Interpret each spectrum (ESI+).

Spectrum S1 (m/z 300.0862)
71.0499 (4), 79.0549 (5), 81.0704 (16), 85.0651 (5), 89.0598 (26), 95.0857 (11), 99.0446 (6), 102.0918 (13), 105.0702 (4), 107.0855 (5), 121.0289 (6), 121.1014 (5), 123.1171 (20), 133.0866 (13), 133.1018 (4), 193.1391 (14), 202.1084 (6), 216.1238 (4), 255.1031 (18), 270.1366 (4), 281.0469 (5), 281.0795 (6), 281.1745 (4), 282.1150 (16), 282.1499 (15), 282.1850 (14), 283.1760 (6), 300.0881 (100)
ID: Ion formula probably C16H14NO5+. The call may need more than this one scan. RT = 2.8 min

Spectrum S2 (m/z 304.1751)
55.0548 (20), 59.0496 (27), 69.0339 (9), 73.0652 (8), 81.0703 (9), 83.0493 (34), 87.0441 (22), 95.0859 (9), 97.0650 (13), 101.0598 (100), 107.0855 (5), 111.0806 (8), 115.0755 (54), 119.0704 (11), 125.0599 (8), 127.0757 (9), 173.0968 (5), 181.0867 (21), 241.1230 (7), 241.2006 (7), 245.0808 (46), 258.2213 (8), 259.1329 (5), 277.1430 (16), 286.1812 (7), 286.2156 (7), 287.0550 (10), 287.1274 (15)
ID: Ion formula probably C14H26NO6+. RT = 2.9 min.
Peak assignments: 55.0548 C4H7+; 59.0496 C3H7O+; 69.0339 C4H5O+; 73.0652 C4H9O+; 81.0703 C6H9+; 83.0493 C5H7O+; 87.0441 C4H7O2+; 95.0859 C7H11+; 97.0650 C6H9O+; 101.0598 C5H9O2+; 107.0855 C8H11+; 111.0806 C7H11O+; 115.0755 C6H11O2+; 119.0704 C5H11O3+; 125.0599 C7H9O2+; 127.0757 C7H11O2+; 173.0968 C12H13O+

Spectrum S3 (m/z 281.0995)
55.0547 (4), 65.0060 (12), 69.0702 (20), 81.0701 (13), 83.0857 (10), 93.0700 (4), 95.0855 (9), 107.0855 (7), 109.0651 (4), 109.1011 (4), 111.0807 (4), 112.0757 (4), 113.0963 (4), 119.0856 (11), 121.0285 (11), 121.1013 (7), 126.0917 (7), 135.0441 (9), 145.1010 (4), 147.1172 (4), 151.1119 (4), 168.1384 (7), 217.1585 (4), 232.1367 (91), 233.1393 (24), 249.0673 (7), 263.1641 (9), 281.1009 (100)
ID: Ion formula C12H18NaO6+; adduct and structure open. This ion alone may not settle the call. RT = 2.9 min

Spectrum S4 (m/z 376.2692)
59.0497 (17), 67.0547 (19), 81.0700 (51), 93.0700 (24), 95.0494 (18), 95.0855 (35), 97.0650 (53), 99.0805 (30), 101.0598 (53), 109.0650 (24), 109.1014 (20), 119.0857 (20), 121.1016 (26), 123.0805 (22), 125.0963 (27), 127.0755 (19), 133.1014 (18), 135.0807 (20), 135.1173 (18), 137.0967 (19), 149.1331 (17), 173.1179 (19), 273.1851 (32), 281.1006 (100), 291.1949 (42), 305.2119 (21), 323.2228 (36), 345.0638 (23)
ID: C19H38NO6+; most likely C19H34O6 as [M+NH4]+. No structure assigned. RT = 2.9 min.
Peak assignments: 59.0497 C3H7O+; 67.0547 C5H7+; 81.0700 C6H9+; 93.0700 C7H9+; 95.0494 C6H7O+; 95.0855 C7H11+; 97.0650 C6H9O+; 99.0805 C6H11O+; 101.0598 C5H9O2+; 109.0650 C7H9O+; 109.1014 C8H13+; 119.0857 C9H11+; 121.1016 C9H13+; 123.0805 C8H11O+; 125.0963 C8H13O+; 127.0755 C7H11O2+; 133.1014 C10H13+; 135.0807 C9H11O+; 135.1173 C10H15+; 137.0967 C9H13O+; 149.1331 C11H17+; 173.1179 C9H17O3+; 273.1851 C18H25O2+; 291.1949 C18H27O3+ (CH11NO3 lost); 305.2119 C19H29O3+ (H9NO3 lost); 323.2228 C19H31O4+ (2 H2O + NH3 lost)

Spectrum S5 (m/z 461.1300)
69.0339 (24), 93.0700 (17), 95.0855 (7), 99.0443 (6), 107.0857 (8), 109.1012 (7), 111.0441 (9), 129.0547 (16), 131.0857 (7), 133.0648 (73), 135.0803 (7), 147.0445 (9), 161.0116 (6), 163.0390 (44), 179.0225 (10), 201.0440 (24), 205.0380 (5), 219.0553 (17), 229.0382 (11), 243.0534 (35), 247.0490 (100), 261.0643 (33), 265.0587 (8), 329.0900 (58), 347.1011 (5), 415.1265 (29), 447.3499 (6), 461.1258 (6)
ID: Precursor loses CH2O2 to 415.1265, C5H8O4 to 329.0900. By mass alone: 131.0857 C10H11+, 109.1012 C8H13+, 107.0857 C8H11+, 95.0855 C7H11+, 93.0700 C7H9+, 69.0339 C4H5O+. Candidate ion formulas, none certain: C20H21N4O9+ 0.24. RT = 3.1 min

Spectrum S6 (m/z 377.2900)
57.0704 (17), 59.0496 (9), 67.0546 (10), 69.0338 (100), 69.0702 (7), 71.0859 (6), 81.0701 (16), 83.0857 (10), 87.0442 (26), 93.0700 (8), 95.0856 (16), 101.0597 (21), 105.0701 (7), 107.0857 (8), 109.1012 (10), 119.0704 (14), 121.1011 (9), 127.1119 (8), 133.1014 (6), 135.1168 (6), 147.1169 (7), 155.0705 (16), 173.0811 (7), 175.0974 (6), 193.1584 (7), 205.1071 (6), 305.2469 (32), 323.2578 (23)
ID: C20H41O6+; most likely C20H40O6 as [M+H]+. No structure assigned. Class: Fatty Acyls. A better scan would help confirm this. RT = 3.1 min.
Peak assignments: 57.0704 C4H9+; 59.0496 C3H7O+; 67.0546 C5H7+; 69.0338 C4H5O+; 69.0702 C5H9+; 71.0859 C5H11+; 81.0701 C6H9+; 83.0857 C6H11+; 87.0442 C4H7O2+; 93.0700 C7H9+; 95.0856 C7H11+; 101.0597 C5H9O2+; 105.0701 C8H9+; 107.0857 C8H11+; 109.1012 C8H13+; 119.0704 C5H11O3+; 121.1011 C9H13+; 127.1119 C8H15O+; 133.1014 C10H13+; 135.1168 C10H15+; 147.1169 C11H15+; 155.0705 C8H11O3+; 173.0811 C8H13O4+; 175.0974 C8H15O4+; 193.1584 C13H21O+; 205.1071 C9H17O5+; 305.2469 C20H33O2+ (H8O4 lost); 323.2578 C20H35O3+ (3 H2O lost)

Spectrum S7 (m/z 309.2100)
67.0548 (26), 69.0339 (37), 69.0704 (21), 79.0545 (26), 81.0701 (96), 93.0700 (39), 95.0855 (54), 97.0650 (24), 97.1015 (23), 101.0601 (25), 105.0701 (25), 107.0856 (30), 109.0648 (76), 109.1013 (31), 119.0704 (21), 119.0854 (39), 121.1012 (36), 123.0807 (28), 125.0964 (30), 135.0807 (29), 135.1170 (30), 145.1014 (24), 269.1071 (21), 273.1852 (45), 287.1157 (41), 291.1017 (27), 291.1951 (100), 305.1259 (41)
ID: By mass alone: 145.1014 C11H13+, 135.1170 C10H15+, 121.1012 C9H13+, 119.0854 C9H11+, 119.0704 C5H11O3+, 109.1013 C8H13+, 107.0856 C8H11+, 105.0701 C8H9+, 101.0601 C5H9O2+, 97.1015 C7H13+, 95.0855 C7H11+, 93.0700 C7H9+, 81.0701 C6H9+, 79.0545 C6H7+, 69.0704 C5H9+, 69.0339 C4H5O+, 67.0548 C5H7+. RT = 3.2 min

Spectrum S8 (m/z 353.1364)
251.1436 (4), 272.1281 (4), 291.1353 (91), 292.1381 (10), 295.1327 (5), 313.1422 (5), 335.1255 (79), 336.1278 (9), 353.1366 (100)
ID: Ion formula probably C19H22NaO5+. RT = 3.2 min.
Peak assignments: 251.1436 C18H19O+; 291.1353 C18H20NaO2+ (CH2O3 lost); 295.1327 C19H19O3+ (H3NaO2 lost); 335.1255 C19H20NaO4+ (H2O lost); 353.1366 precursor

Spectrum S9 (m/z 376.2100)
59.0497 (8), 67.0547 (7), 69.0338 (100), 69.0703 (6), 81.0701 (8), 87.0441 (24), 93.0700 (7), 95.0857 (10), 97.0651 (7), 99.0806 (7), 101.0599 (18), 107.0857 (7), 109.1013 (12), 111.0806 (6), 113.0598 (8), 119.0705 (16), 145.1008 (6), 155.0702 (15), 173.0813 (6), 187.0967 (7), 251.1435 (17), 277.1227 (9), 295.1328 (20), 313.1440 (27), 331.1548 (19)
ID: Ion formula probably C21H30NO5+. RT = 3.2 min.
Peak assignments: 59.0497 C3H7O+; 67.0547 C5H7+; 69.0338 C4H5O+; 69.0703 C5H9+; 81.0701 C6H9+; 87.0441 C4H7O2+; 93.0700 C7H9+; 95.0857 C7H11+; 97.0651 C6H9O+; 99.0806 C6H11O+; 101.0599 C5H9O2+; 107.0857 C8H11+; 109.1013 C8H13+; 111.0806 C7H11O+; 113.0598 C6H9O2+; 119.0705 C5H11O3+; 145.1008 C11H13+; 155.0702 C8H11O3+; 173.0813 C8H13O4+; 187.0967 C9H15O4+; 251.1435 C18H19O+; 277.1227 C19H17O2+ (C2H13NO3 lost); 295.1328 C19H19O3+ (C2H11NO2 lost); 313.1440 C19H21O4+ (C2H9NO lost); 331.1548 C19H23O5+ (C2H7N lost)

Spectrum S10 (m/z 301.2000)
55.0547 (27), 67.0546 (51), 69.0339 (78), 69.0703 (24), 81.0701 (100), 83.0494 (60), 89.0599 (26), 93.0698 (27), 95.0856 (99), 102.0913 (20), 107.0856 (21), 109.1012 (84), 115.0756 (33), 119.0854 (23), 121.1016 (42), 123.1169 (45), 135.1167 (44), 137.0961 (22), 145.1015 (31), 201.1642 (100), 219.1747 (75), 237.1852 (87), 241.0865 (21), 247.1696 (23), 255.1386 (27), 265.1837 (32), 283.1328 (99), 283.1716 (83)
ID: Ion formula probably C16H29O5+. RT = 3.2 min.
Peak assignments: 55.0547 C4H7+; 67.0546 C5H7+; 69.0339 C4H5O+; 69.0703 C5H9+; 81.0701 C6H9+; 83.0494 C5H7O+; 89.0599 C4H9O2+; 93.0698 C7H9+; 95.0856 C7H11+; 107.0856 C8H11+; 109.1012 C8H13+; 115.0756 C6H11O2+; 119.0854 C9H11+; 121.1016 C9H13+; 123.1169 C9H15+; 135.1167 C10H15+; 137.0961 C9H13O+; 145.1015 C11H13+; 201.1642 C15H21+; 219.1747 C15H23O+ (CH6O4 lost); 237.1852 C15H25O2+ (CH2O2 + H2O lost); 247.1696 C16H23O2+ (3 H2O lost)

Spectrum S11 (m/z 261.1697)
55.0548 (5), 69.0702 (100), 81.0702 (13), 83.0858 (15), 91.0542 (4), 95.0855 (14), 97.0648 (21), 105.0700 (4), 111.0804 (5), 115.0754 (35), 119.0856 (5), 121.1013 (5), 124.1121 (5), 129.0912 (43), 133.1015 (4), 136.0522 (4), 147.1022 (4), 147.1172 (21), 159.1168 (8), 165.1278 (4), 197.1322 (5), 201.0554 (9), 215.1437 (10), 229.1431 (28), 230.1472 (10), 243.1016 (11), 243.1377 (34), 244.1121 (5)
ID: Ion formula probably C13H25O5+. RT = 3.5 min.
Peak assignments: 55.0548 C4H7+; 69.0702 C5H9+; 81.0702 C6H9+; 83.0858 C6H11+; 91.0542 C7H7+; 95.0855 C7H11+; 97.0648 C6H9O+; 105.0700 C8H9+; 111.0804 C7H11O+; 115.0754 C6H11O2+; 119.0856 C9H11+; 121.1013 C9H13+; 129.0912 C7H13O2+; 133.1015 C10H13+; 147.1022 C7H15O3+; 147.1172 C11H15+; 159.1168 C12H15+; 165.1278 C11H17O+ (C2H8O4 lost); 229.1431 C12H21O4+ (CH4O lost)

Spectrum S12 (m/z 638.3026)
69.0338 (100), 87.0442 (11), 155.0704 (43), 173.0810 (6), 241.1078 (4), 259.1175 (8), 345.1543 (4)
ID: Likely CC(O)CC(=O)OC(C)CC(=O)OC(C)CC(=O)OC(C)CC(=O)OC(C)CC(=O)OC(C)CC(=O)OC(C)CC(=O)O (C28H44O15, [M+NH4]+). Class: Carboxylic acids and derivatives. RT = 3.5 min.
Ranked candidates for C28H44O15 [M+NH4]+: CC(O)CC(=O)OC(C)CC(=O)OC(C)CC(=O)OC(C)CC(=O)OC(C)CC(=O)OC(C)CC(=O)OC(C)CC(=O)O, p=0.78; not listed, p=0.22
Peak assignments: 69.0338 C4H5O+; 87.0442 C4H7O2+; 155.0704 C8H11O3+; 173.0810 C8H13O4+; 241.1078 C12H17O5+; 259.1175 C12H19O6+; 345.1543 C16H25O8+

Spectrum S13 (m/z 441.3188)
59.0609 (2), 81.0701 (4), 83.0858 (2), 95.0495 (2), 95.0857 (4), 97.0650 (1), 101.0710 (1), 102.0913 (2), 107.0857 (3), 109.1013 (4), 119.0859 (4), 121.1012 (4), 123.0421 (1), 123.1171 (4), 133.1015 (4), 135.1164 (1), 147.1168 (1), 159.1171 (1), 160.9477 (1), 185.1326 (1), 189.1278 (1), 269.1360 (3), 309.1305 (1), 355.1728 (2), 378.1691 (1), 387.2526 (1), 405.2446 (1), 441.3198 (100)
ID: By mass alone: 159.1171 C12H15+, 147.1168 C11H15+, 135.1164 C10H15+, 133.1015 C10H13+, 123.1171 C9H15+, 121.1012 C9H13+, 119.0859 C9H11+, 109.1013 C8H13+, 107.0857 C8H11+, 101.0710 C4H9N2O+, 95.0857 C7H11+, 95.0495 C6H7O+, 83.0858 C6H11+, 81.0701 C6H9+, 59.0609 C2H7N2+. RT = 3.6 min

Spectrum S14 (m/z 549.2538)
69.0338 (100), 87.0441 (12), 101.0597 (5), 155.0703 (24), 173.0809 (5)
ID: Ion formula probably C25H41O13+. Class: Carboxylic acids and derivatives. RT = 3.7 min.
Peak assignments: 69.0338 C4H5O+; 87.0441 C4H7O2+; 101.0597 C5H9O2+; 155.0703 C8H11O3+; 173.0809 C8H13O4+

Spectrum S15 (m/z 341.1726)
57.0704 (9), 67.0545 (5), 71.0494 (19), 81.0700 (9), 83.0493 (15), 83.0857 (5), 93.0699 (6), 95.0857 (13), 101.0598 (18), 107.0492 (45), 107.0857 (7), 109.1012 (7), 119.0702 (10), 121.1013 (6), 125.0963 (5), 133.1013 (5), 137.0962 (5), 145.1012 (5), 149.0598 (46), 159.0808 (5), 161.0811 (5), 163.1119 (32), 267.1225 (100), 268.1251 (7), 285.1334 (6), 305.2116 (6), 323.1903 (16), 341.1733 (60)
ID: Ion formula C19H26NaO4+; adduct and structure open. This ion alone may not settle the call. RT = 3.7 min.
Peak assignments: 57.0704 C4H9+; 67.0545 C5H7+; 71.0494 C4H7O+; 81.0700 C6H9+; 83.0493 C5H7O+; 83.0857 C6H11+; 93.0699 C7H9+; 95.0857 C7H11+; 101.0598 C5H9O2+; 107.0492 C7H7O+; 107.0857 C8H11+; 109.1012 C8H13+; 119.0702 C5H11O3+; 121.1013 C9H13+; 125.0963 C8H13O+; 133.1013 C10H13+; 137.0962 C9H13O+; 145.1012 C11H13+; 149.0598 C9H9O2+; 159.0808 C11H11O+; 161.0811 C7H13O4+; 163.1119 C11H15O+; 341.1733 precursor

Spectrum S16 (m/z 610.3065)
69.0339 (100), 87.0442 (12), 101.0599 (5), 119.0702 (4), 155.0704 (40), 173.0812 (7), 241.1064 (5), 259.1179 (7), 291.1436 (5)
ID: Candidate ion formulas, none certain: C27H48NO14+ 0.63. Under C27H48NO14+: fragment formulas: 291.1436 C13H23O7+, 259.1179 C12H19O6+, 241.1064 C12H17O5+, 173.0812 C8H13O4+, 155.0704 C8H11O3+, 119.0702 C5H11O3+, 101.0599 C5H9O2+, 87.0442 C4H7O2+, 69.0339 C4H5O+. RT = 3.7 min

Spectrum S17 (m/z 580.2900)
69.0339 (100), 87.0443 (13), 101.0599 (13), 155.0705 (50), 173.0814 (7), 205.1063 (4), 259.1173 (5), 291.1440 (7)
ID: By mass alone: 87.0443 C4H7O2+, 69.0339 C4H5O+. Candidate ion formulas, none certain: C33H42NO8+ 0.29. RT = 3.7 min

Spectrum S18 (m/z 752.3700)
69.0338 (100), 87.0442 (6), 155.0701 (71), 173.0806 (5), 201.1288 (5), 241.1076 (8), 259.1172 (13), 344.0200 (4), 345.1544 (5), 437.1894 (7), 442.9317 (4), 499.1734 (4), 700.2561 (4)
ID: C34H58NO17+; most likely C34H54O17 as [M+NH4]+. No structure assigned. Class: Carboxylic acids and derivatives. RT = 3.7 min.
Ranked candidates for C34H54O17 [M+NH4]+: CCOC(=O)CC(C)OC(=O)CC(C)OC(=O)CC(C)OC(=O)CC(C)OC(=O)CC(C)OC(=O)CC(C)OC(=O)CC(C)OC(=O)CC(C)O (in silico), p=0.21; not listed, p=0.79
Peak assignments: 69.0338 C4H5O+; 87.0442 C4H7O2+; 155.0701 C8H11O3+; 173.0806 C8H13O4+; 201.1288 C14H17O+; 241.1076 C12H17O5+; 259.1172 C12H19O6+; 345.1544 C16H25O8+

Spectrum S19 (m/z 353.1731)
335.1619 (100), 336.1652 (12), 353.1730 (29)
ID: Ion formula probably C20H26NaO4+. RT = 3.7 min.
Peak assignments: 335.1619 C20H24NaO3+ (H2O lost); 353.1730 precursor

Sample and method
Source given for the study: environmental samples
MS platform: Q Exactive
Preparation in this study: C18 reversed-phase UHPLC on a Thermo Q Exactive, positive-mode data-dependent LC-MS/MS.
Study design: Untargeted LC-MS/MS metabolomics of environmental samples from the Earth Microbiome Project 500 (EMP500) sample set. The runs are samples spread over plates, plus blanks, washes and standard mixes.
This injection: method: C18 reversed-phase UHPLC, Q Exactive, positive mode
Study: EMP 500 Metabolomics
